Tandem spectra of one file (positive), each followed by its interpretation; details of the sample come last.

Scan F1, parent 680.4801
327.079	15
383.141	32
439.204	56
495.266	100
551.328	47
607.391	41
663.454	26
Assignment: Likely Tris(2,4-di-tert-butylphenyl)phosphate, CC(C)(C)c1ccc(OP(=O)(Oc2ccc(C(C)(C)C)cc2C(C)(C)C)Oc2ccc(C(C)(C)C)cc2C(C)(C)C)c(C(C)(C)C)c1 (C42H63O4P, [M+NH4]+). RT = 703 s.
Annotated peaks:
  663.454 = C42H64O4P+ loss of NH3
  607.391 = C38H56O4P+ loss of C4H11N
  551.328 = C34H48O4P+
  495.266 = C30H40O4P+
  439.204 = C26H32O4P+
  383.141 = C22H24O4P+
  327.079 = C18H16O4P+
Chance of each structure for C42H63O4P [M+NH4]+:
  Tris(2,4-di-tert-butylphenyl)phosphate, CC(C)(C)c1ccc(OP(=O)(Oc2ccc(C(C)(C)C)cc2C(C)(C)C)Oc2ccc(C(C)(C)C)cc2C(C)(C)C)c(C(C)(C)C)c1 (84%)
  other (16%)

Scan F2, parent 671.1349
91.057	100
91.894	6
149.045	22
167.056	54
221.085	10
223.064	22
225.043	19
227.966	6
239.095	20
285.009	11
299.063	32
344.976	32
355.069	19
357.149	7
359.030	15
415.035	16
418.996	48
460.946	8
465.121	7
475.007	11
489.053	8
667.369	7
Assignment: Reads as siloxane background ion. RT = 706 s

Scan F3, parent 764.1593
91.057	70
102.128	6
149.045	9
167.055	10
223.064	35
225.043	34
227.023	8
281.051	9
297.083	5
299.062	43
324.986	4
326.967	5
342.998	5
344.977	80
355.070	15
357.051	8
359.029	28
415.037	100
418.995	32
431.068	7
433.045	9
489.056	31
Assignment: Reads as siloxane background ion. RT = 706 s

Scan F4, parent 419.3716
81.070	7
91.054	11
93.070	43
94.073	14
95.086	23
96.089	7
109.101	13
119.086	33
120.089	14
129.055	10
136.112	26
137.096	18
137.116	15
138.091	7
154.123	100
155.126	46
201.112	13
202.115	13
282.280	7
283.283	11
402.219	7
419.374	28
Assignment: By mass alone: 154.123 C9H16NO+, 137.096 C9H13O+, 136.112 C9H14N+, 129.055 C6H9O3+, 119.086 C9H11+, 109.101 C8H13+, 95.086 C7H11+, 93.070 C7H9+, 91.054 C7H7+, 81.070 C6H9+. RT = 707 s

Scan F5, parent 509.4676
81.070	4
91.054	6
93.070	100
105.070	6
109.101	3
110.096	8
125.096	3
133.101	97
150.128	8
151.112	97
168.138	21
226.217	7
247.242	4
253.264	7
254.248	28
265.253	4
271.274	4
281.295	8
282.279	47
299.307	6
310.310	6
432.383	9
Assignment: Tentative composition C31H61N2O3+. This ion alone may not settle the call. RT = 711 s.
Annotated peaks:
  432.383 = C28H50NO2+ loss of C3H11NO
  310.310 = C20H40NO+
  282.279 = C18H36NO+
  281.295 = C18H37N2+
  271.274 = C16H35N2O+
  265.253 = C18H33O+
  254.248 = C16H32NO+
  253.264 = C16H33N2+
  247.242 = C18H31+
  226.217 = C14H28NO+
  168.138 = C10H18NO+
  151.112 = C10H15O+
  150.128 = C10H16N+
  133.101 = C10H13+
  110.096 = C7H12N+
  105.070 = C8H9+
  93.070 = C7H9+
  91.054 = C7H7+
  81.070 = C6H9+

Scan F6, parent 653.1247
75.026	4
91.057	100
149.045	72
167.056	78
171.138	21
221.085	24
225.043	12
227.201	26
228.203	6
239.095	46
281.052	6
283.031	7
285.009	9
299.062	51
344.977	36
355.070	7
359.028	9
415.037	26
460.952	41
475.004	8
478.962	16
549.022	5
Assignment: Reads as siloxane background ion. RT = 712 s

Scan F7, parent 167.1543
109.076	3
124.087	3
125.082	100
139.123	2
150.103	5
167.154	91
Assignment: Tentative composition C10H19N2+. This spectrum alone may not be enough to confirm it. RT = 712 s

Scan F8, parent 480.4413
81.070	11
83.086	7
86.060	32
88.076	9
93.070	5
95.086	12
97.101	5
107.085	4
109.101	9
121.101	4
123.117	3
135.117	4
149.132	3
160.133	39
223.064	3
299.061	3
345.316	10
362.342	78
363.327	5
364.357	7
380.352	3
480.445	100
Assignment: Candidate ion formulas, none certain: C30H58NO3+, score 0.88. The first would be C30H57NO3 as [M+H]+. Assuming C30H58NO3+: assigned ions: 364.357 C24H46NO+, 363.327 C24H43O2+, 362.342 C24H44NO+, 160.133 C8H18NO2+, 135.117 C10H15+, 123.117 C9H15+, 121.101 C9H13+, 109.101 C8H13+, 107.085 C8H11+, 97.101 C7H13+, 95.086 C7H11+, 93.070 C7H9+, 88.076 C4H10NO+, 86.060 C4H8NO+, 83.086 C6H11+, 81.070 C6H9+. RT = 713 s

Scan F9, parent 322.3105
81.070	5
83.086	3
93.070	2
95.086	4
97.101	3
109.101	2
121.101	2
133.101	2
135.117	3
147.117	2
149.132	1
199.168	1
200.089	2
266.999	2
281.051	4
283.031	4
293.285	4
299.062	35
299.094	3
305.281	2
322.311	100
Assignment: By mass alone: 135.117 C10H15+, 121.101 C9H13+, 109.101 C8H13+, 97.101 C7H13+, 95.086 C7H11+, 93.070 C7H9+, 83.086 C6H11+, 81.070 C6H9+. RT = 715 s

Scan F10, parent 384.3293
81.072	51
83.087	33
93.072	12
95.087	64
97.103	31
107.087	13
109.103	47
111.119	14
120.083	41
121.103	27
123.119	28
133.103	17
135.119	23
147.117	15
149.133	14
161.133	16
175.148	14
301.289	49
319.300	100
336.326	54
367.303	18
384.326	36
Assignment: Tentative composition C23H46NOS+. A better scan would help confirm this. RT = 715 s

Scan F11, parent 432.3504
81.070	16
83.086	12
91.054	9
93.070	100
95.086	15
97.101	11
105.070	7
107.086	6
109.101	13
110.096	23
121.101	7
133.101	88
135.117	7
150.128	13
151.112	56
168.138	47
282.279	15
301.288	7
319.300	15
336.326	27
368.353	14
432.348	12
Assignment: Tentative composition C24H50NO3S+. RT = 717 s.
Annotated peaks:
  432.348 = precursor
  368.353 = C23H46NO2+ loss of CH4OS
  336.326 = C22H42NO+ loss of C2H8O2S
  319.300 = C22H39O+
  282.279 = C18H36NO+
  168.138 = C10H18NO+
  151.112 = C10H15O+
  150.128 = C10H16N+
  135.117 = C10H15+
  133.101 = C10H13+
  121.101 = C9H13+
  110.096 = C7H12N+
  109.101 = C8H13+
  107.086 = C8H11+
  105.070 = C8H9+
  97.101 = C7H13+
  95.086 = C7H11+
  93.070 = C7H9+
  91.054 = C7H7+
  83.086 = C6H11+
  81.070 = C6H9+

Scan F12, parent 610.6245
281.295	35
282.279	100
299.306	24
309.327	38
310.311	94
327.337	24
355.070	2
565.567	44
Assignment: Neutral losses: C2H7N to 565.567. Candidate ion formulas, none certain: C38H80N3O2+, score 0.82. The first would be C38H79N3O2 as [M+H]+. Assuming C38H80N3O2+: assigned ions: 565.567 C36H73N2O2+, 327.337 C20H43N2O+, 310.311 C20H40NO+, 309.327 C20H41N2+, 299.306 C18H39N2O+, 282.279 C18H36NO+, 281.295 C18H37N2+. RT = 719 s

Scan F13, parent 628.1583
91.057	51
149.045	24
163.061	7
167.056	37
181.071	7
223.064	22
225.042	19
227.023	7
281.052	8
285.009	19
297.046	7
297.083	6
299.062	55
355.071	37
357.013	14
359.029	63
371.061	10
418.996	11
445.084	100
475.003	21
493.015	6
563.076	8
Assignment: Reads as siloxane background ion. RT = 722 s

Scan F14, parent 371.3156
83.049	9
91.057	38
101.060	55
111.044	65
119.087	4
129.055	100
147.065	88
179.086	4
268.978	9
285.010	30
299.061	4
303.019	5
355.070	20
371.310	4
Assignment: Likely Di(2-ethylhexyl) adipate, CCCCC(CC)COC(=O)CCCCC(=O)OCC(CC)CCCC (C22H42O4, [M+H]+). RT = 722 s.
Annotated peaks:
  147.065 = C6H11O4+
  129.055 = C6H9O3+
  111.044 = C6H7O2+
  101.060 = C5H9O2+
  83.049 = C5H7O+
Chance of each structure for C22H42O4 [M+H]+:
  Di(2-ethylhexyl) adipate, CCCCC(CC)COC(=O)CCCCC(=O)OCC(CC)CCCC (74%)
  Dioctyl adipate, CCCCCCCCOC(=O)CCCCC(=O)OCCCCCCCC (7%)
  other (19%)

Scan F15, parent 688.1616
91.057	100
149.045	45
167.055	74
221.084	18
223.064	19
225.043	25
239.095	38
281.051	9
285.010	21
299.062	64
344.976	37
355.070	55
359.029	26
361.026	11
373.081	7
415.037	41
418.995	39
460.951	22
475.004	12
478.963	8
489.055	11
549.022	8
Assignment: Reads as siloxane background ion. RT = 724 s

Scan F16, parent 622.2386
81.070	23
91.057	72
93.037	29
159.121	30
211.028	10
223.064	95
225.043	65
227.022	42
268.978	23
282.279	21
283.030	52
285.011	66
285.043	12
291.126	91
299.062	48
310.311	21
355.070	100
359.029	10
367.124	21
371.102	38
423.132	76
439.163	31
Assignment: By mass alone: 81.070 C6H9+. RT = 725 s

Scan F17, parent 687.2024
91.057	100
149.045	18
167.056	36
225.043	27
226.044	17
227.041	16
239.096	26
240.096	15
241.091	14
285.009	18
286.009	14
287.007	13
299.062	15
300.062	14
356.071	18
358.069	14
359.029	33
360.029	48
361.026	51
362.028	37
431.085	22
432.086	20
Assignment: By mass alone: 149.045 C5H9O5+. RT = 727 s

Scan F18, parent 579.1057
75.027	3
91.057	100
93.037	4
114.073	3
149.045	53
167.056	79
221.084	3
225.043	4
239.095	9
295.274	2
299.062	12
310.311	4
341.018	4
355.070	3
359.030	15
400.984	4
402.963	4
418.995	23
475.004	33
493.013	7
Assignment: Reads as siloxane background ion. RT = 730 s

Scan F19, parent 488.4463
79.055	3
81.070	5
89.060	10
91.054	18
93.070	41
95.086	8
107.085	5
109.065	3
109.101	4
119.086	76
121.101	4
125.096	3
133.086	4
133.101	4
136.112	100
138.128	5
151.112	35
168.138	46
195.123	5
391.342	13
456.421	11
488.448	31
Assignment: Tentative composition C32H58NO2+. RT = 731 s.
Annotated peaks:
  488.448 = precursor
  456.421 = C31H54NO+ loss of CH4O
  168.138 = C10H18NO+
  151.112 = C10H15O+
  138.128 = C9H16N+
  136.112 = C9H14N+
  119.086 = C9H11+
  109.101 = C8H13+
  107.085 = C8H11+
  95.086 = C7H11+
  93.070 = C7H9+
  91.054 = C7H7+
  81.070 = C6H9+

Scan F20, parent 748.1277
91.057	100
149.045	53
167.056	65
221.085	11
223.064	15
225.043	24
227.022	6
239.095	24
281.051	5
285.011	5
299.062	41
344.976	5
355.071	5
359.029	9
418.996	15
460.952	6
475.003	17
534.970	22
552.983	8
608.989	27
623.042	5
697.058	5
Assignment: Reads as siloxane background ion. RT = 734 s

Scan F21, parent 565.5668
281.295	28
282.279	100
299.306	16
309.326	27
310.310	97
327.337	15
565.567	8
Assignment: Likely N-[2-(hexadecanoylamino)ethyl]octadecanamide, CCCCCCCCCCCCCCCCCC(=O)NCCNC(=O)CCCCCCCCCCCCCCC or a close isomer (C36H72N2O2, [M+H]+). RT = 735 s.
Annotated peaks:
  565.567 = precursor
  327.337 = C20H43N2O+
  310.310 = C20H40NO+
  309.326 = C20H41N2+
  299.306 = C18H39N2O+
  282.279 = C18H36NO+
  281.295 = C18H37N2+
Chance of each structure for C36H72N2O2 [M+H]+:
  N-[2-(hexadecanoylamino)ethyl]octadecanamide, CCCCCCCCCCCCCCCCCC(=O)NCCNC(=O)CCCCCCCCCCCCCCC (73%)
  other (27%)

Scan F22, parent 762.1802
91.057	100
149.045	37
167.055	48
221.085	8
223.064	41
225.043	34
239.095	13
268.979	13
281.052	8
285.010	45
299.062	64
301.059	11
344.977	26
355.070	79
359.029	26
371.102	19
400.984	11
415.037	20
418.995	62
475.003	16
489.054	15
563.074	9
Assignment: Reads as siloxane background ion. RT = 735 s

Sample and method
Source given for the study: environmental samples
Instrument: Q Exactive
Study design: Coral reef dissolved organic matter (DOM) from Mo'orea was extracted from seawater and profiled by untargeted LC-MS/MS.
Setting: coral reef, Mo'orea
Method: Q Exactive LC-MS/MS, PPL extract
Material: seawater DOM (PPL extract)
Data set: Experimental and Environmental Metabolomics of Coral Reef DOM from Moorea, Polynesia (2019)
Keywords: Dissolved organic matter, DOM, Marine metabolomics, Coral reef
